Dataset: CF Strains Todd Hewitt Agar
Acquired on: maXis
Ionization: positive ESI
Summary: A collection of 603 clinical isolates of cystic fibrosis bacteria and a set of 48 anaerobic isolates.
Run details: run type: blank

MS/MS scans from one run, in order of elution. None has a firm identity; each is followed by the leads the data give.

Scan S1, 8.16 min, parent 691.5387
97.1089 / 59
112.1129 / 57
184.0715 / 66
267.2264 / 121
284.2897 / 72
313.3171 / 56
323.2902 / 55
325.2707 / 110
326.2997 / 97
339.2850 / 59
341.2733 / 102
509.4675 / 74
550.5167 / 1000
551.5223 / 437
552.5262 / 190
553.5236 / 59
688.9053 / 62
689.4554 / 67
Neutral losses: C2H8NO4P to 550.5167. Assigned ions: 550.5167 C35H68NO3+, 325.2707 C20H37O3+, 184.0715 C5H15NO4P+, 112.1129 C7H14N+. Tentative composition C37H76N2O7P+. Estimated probability 0.60.

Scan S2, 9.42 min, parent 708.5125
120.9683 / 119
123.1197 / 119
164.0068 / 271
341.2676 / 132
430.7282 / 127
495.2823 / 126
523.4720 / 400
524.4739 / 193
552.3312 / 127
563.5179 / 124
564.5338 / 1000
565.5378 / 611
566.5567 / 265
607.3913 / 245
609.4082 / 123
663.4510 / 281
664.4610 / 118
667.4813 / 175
Neutral losses: C2H7N to 663.4510.

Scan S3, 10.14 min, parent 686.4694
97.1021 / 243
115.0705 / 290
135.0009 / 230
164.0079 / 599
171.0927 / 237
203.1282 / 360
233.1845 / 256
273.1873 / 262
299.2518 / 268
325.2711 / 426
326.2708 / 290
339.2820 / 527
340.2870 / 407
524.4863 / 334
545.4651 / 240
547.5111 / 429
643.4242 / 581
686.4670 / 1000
Tentative composition C35H70NNaO8P+. Another ion of the same compound would help confirm this. Estimated probability 0.51.
